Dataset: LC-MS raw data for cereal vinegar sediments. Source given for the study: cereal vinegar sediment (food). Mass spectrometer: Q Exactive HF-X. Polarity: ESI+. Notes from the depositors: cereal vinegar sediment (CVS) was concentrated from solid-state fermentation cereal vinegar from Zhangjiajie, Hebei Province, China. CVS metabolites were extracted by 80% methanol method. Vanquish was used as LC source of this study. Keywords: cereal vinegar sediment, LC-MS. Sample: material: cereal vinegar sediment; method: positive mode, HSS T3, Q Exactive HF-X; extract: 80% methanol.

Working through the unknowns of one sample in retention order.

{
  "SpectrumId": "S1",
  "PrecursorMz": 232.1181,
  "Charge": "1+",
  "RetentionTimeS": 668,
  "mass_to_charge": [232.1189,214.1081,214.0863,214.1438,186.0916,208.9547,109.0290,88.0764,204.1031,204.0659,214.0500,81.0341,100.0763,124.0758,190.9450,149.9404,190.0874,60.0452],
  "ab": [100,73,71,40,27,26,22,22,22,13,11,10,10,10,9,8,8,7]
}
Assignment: Tentative composition C10H18NO5+. This scan alone may not settle the call.

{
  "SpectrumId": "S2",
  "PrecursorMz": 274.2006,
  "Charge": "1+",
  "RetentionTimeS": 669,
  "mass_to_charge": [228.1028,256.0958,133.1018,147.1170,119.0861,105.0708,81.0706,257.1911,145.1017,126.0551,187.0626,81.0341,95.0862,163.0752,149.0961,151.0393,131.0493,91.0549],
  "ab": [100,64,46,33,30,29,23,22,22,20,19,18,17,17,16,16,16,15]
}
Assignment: Fragments with one fitting formula: 95.0862 C7H11+, 81.0706 C6H9+.

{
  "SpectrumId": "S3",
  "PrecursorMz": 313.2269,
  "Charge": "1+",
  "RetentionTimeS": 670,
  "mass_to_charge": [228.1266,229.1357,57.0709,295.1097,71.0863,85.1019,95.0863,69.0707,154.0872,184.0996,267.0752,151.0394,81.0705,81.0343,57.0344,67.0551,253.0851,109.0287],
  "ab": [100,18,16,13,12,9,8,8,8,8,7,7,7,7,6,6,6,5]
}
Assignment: Ranked ion formulas (unconfirmed): C20H29N2O+ 0.39. Fragments with one fitting formula: 109.0287 C6H5O2+, 95.0863 C7H11+, 85.1019 C6H13+, 81.0705 C6H9+, 81.0343 C5H5O+, 71.0863 C5H11+, 69.0707 C5H9+, 67.0551 C5H7+.

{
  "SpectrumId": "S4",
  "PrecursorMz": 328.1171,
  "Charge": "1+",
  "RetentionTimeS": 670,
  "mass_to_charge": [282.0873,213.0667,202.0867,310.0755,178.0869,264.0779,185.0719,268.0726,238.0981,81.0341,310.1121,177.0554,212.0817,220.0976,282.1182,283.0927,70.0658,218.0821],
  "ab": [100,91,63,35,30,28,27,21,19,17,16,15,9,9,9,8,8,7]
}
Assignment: Fragments with one fitting formula: 81.0341 C5H5O+, 70.0658 C4H8N+.

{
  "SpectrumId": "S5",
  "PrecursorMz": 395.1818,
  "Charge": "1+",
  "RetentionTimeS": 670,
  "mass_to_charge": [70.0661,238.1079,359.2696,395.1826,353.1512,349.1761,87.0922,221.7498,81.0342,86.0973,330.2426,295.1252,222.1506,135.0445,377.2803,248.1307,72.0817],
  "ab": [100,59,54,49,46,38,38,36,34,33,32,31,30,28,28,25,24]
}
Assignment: Fragments with one fitting formula: 87.0922 C4H11N2+, 86.0973 C5H12N+, 81.0342 C5H5O+, 72.0817 C4H10N+, 70.0661 C4H8N+.

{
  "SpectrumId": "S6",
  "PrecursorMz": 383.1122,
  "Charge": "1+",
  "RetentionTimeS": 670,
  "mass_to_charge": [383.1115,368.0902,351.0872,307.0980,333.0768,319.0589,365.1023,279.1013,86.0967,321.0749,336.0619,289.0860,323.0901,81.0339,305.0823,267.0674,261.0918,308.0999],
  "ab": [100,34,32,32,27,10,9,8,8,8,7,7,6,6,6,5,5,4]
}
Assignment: Mass differences fit H2O to 365.1023, CH4O to 351.0872. Fragments with one fitting formula: 86.0967 C5H12N+, 81.0339 C5H5O+.

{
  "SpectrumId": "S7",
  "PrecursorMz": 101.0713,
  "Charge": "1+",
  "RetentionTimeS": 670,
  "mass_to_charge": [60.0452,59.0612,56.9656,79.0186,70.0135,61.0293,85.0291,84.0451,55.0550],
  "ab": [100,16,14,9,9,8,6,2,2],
  "assignment": ["C2H6NO+","C2H7N2+","","","","","","",""]
}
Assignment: Tentative composition C4H9N2O+. Estimated probability 0.88.

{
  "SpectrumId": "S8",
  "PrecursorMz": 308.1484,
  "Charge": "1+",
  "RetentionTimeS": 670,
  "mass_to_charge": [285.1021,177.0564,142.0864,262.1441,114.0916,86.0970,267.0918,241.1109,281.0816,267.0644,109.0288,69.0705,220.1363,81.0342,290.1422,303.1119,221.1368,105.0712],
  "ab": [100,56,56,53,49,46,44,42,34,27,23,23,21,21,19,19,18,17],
  "assignment": ["","C10H9O3+","C7H12NO2+","C15H20NO3+","C6H12NO+","C5H12N+","","C15H15NO2+•","","","C6H5O2+","C5H9+","","C5H5O+","","","","C8H9+"]
}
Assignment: Tentative composition C16H22NO5+. Estimated probability 0.57.

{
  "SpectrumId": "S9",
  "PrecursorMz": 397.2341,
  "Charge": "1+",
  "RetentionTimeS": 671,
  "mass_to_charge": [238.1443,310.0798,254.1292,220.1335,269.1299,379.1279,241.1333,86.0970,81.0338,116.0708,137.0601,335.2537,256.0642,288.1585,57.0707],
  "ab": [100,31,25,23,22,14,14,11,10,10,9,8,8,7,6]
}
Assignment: Fragments with one fitting formula: 116.0708 C5H10NO2+, 86.0970 C5H12N+, 81.0338 C5H5O+, 57.0707 C4H9+.

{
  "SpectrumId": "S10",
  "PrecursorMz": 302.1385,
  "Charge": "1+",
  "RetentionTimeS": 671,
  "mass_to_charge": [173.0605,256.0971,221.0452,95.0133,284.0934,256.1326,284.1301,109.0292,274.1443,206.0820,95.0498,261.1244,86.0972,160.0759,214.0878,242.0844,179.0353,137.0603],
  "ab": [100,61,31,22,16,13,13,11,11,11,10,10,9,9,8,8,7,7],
  "assignment": ["C11H9O2+","C15H14NO3+","","C5H3O2+","","","C17H18NO3+","C6H5O2+","C16H20NO3+","C11H12NO3+","C6H7O+","","C5H12N+","C10H10NO+","C13H12NO2+","","C9H7O4+","C8H9O2+"]
}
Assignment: C17H20NO4+; most likely C17H19NO4 as [M+H]+. No structure assigned. Estimated probability 0.83.

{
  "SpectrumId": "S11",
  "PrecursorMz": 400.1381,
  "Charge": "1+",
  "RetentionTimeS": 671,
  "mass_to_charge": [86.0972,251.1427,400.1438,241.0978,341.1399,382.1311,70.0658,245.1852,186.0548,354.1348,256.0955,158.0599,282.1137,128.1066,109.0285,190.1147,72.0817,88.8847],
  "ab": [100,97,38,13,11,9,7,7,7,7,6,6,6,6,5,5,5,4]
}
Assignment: Fragments with one fitting formula: 86.0972 C5H12N+, 70.0658 C4H8N+.

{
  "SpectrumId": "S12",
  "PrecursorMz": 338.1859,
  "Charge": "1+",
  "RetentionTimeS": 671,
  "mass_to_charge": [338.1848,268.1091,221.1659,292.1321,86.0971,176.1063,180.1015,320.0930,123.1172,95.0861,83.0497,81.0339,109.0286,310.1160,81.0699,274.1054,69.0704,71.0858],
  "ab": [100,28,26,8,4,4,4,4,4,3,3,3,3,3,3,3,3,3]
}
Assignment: Ranked ion formulas (unconfirmed): C20H24N3O2+ 0.62. If right, neutral C20H23N3O2, [M+H]+. If C20H24N3O2+: fragment formulas: 268.1091 C15H14N3O2+, 123.1172 C9H15+, 109.0286 C6H5O2+, 95.0861 C7H11+, 86.0971 C5H12N+, 83.0497 C5H7O+, 81.0699 C6H9+, 81.0339 C5H5O+, 71.0858 C5H11+, 69.0704 C5H9+.

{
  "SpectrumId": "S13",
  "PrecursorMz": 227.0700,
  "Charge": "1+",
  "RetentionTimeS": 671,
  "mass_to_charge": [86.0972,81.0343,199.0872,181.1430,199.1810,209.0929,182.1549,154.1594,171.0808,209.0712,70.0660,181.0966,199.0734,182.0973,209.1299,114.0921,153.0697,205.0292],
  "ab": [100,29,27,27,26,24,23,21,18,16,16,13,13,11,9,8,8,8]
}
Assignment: Fragments with one fitting formula: 86.0972 C5H12N+, 81.0343 C5H5O+, 70.0660 C4H8N+.

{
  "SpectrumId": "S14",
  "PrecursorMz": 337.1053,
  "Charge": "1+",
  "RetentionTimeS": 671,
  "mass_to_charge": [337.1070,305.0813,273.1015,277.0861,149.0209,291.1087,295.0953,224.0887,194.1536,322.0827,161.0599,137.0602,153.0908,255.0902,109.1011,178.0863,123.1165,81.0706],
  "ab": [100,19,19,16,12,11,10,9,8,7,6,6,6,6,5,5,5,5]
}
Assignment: Mass differences fit CH4O to 305.0813, C2H2O to 295.0953, C2H4O2 to 277.0861. Fragments with one fitting formula: 109.1011 C8H13+, 81.0706 C6H9+.

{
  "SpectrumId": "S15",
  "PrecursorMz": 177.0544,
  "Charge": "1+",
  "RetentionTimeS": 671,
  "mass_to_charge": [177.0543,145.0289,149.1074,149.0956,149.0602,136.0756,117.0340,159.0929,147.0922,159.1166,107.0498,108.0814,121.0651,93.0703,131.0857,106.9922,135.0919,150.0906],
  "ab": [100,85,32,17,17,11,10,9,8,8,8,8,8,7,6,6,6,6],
  "assignment": ["C10H9O3+ (precursor)","C9H5O2+","","","C9H9O2+","","C8H5O+","","","","C7H7O+","","C8H9O+","C7H9+","","","",""]
}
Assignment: C10H9O3+; most likely C10H8O3 as [M+H]+. No structure assigned. Estimated probability 0.85.

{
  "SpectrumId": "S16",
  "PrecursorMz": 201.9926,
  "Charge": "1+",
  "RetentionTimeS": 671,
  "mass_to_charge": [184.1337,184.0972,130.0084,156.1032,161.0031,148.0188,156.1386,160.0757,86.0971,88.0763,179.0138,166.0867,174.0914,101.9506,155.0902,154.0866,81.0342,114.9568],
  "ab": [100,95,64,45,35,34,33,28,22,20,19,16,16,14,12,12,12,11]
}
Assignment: Fragments with one fitting formula: 81.0342 C5H5O+.

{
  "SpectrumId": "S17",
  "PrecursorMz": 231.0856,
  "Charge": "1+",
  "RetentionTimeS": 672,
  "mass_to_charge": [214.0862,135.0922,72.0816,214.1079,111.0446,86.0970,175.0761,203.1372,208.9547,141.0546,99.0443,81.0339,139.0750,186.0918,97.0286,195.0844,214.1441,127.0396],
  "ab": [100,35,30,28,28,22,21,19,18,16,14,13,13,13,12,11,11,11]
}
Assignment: Mass differences fit C5H8O4 to 99.0443. Fragments with one fitting formula: 135.0922 C8H11N2+, 127.0396 C6H7O3+, 111.0446 C6H7O2+, 99.0443 C5H7O2+, 97.0286 C5H5O2+, 81.0339 C5H5O+, 72.0816 C4H10N+.

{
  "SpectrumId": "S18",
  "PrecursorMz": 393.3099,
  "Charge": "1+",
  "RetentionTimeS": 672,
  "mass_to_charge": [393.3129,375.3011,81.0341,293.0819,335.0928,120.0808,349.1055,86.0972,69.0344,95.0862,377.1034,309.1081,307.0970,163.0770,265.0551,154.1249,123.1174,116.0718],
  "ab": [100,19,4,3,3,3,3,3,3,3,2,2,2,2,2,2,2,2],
  "assignment": ["C23H41N2O3+ (precursor)","C23H39N2O2+","C5H5O+","","","C8H10N+","","C5H12N+","C4H5O+","C7H11+","","","","C10H11O2+","","","C9H15+","C5H10NO2+"]
}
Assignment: Tentative composition C23H41N2O3+. This scan alone may not settle the call. Estimated probability 0.72.

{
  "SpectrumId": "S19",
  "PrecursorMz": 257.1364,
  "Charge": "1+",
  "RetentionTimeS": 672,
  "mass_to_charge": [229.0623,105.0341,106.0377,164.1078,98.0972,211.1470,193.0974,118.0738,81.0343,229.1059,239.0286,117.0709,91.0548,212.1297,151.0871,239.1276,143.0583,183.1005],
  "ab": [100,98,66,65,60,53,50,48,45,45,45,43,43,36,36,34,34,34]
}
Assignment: Tentative composition C16H18NO2+. What was isolated is the M+1 isotope of that ion. Estimated probability 0.62.

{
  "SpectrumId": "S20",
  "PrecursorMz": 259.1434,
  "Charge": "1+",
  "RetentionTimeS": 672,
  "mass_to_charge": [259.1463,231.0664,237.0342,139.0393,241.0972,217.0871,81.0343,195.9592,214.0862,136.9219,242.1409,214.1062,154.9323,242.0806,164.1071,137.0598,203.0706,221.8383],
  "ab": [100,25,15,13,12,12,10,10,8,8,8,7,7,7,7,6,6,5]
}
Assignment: Tentative composition C15H19N2O2+. This scan alone may not settle the call.

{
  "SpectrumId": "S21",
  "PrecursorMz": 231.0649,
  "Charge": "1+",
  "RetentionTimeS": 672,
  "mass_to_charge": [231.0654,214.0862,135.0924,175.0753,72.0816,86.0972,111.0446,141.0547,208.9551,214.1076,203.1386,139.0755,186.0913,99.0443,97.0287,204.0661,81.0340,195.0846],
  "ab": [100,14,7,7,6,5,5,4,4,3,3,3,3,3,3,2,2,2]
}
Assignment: Fragments with one fitting formula: 111.0446 C6H7O2+, 99.0443 C5H7O2+, 97.0287 C5H5O2+, 86.0972 C5H12N+, 81.0340 C5H5O+, 72.0816 C4H10N+.

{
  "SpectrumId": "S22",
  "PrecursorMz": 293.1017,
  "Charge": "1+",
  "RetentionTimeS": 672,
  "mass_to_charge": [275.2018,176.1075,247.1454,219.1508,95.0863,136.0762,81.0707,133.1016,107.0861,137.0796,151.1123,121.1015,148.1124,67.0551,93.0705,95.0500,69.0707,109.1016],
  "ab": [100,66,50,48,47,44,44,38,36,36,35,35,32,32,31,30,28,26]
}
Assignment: Fragments with one fitting formula: 151.1123 C10H15O+, 136.0762 C8H10NO+, 133.1016 C10H13+, 121.1015 C9H13+, 109.1016 C8H13+, 107.0861 C8H11+, 95.0863 C7H11+, 95.0500 C6H7O+, 93.0705 C7H9+, 81.0707 C6H9+, 69.0707 C5H9+, 67.0551 C5H7+.

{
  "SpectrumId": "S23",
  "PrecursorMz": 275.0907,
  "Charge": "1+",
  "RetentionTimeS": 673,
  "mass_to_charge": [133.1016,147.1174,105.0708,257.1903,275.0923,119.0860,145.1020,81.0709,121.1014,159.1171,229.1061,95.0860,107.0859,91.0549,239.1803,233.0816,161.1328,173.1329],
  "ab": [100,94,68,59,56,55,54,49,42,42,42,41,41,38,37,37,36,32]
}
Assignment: Tentative composition C15H15O5+. This scan alone may not settle the call.

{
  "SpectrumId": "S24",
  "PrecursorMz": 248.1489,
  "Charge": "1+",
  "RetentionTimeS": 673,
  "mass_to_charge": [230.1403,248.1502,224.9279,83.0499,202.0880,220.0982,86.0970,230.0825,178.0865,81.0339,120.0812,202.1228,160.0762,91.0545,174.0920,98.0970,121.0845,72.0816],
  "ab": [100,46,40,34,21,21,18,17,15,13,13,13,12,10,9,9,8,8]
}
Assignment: Mass differences fit H2O to 230.1403, C6H10O5 to 86.0970. Fragments with one fitting formula: 120.0812 C8H10N+, 98.0970 C6H12N+, 91.0545 C7H7+, 86.0970 C5H12N+, 83.0499 C5H7O+, 72.0816 C4H10N+.

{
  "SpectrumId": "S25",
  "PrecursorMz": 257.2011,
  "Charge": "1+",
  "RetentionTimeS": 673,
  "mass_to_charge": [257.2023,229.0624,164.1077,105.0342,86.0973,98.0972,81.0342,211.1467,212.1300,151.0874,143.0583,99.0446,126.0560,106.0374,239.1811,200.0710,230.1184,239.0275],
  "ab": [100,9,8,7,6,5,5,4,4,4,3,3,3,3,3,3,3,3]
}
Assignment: Fragments with one fitting formula: 98.0972 C6H12N+, 86.0973 C5H12N+.
